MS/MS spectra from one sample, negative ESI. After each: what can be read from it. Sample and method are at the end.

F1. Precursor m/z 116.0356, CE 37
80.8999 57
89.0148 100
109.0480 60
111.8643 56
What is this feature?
The ion is C4H6NO3-. Much of the strong signal is not assigned to this ion. RT = 59.2 min

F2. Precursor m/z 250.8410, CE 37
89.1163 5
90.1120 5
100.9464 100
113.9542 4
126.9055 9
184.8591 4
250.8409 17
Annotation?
Reads as inorganic or metal-containing ion. Estimated probability 0.65. RT = 59.2 min

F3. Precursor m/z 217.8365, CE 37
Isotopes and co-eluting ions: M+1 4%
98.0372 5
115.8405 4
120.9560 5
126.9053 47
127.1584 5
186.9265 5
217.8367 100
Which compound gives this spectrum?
Reads as inorganic or metal-containing ion. Estimated probability 0.65. RT = 59.3 min

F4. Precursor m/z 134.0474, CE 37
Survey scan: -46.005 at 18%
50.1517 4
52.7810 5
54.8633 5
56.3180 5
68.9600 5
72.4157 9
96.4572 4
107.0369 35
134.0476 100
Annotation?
The ion is C5H4N5-. This scan alone may not settle the call. RT = 59.4 min

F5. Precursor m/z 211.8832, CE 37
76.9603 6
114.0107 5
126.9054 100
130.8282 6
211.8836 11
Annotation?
Reads as inorganic or metal-containing ion. Estimated probability 0.65. RT = 59.4 min

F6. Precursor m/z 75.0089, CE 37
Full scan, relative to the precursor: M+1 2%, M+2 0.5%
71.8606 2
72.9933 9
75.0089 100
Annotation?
The ion is C2H3O3-. May be an in-source fragment. RT = 59.4 min

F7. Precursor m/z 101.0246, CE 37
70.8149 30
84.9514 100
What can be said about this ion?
The ion is C4H5O3-. Another ion of the same compound would help confirm this. The spectrum may be mixed. RT = 59.5 min

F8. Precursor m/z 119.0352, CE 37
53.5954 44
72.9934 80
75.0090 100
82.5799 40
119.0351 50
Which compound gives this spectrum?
The ion is C4H7O4-. Estimated probability 1.00. RT = 59.6 min.
Peak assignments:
- 72.9934 C2HO3- loss of C2H6O
- 75.0090 C2H3O3- loss of C2H4O
- 119.0351 C4H7O4- precursor

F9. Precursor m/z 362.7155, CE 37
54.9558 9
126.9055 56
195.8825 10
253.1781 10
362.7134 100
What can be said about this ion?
Reads as inorganic or metal-containing ion. Estimated probability 0.65. RT = 59.6 min

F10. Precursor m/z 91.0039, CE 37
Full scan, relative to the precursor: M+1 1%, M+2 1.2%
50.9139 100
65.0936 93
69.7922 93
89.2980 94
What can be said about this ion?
Ion formula probably C2H3O4-. Another ion of the same compound would help confirm this. Much of the strong signal is not assigned to this ion. RT = 59.7 min

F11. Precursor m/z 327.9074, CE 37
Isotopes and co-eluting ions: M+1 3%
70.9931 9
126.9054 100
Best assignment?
Reads as inorganic or metal-containing ion. Estimated probability 0.65. RT = 59.9 min

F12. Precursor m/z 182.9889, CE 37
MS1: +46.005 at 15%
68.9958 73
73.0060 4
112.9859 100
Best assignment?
Ion formula probably C3HF6O2-. Estimated probability 0.81. RT = 60.0 min.
Peak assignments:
- 68.9958 CF3-
- 112.9859 C2F3O2- loss of CHF3

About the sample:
Source: Mus musculus
MS platform: Thermo Q Exactive Plus Orbitrap
Study design: Primary hepatocytes from GLS2 knockout and wild-type mice were compared after a glutamine-free period and 60 min of glutamine resupply. The aim was to find metabolite features altered by GLS2 loss and to test a retention time prediction model for identifying them.
Material: primary hepatocytes
Treatment: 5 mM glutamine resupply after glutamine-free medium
Time: 60 min after glutamine
Genotype: GLS2 knockout
Sample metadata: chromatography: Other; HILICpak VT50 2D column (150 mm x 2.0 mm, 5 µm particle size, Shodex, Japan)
Dataset: GLS2KO vs WT mouse hepatocytes
Accession: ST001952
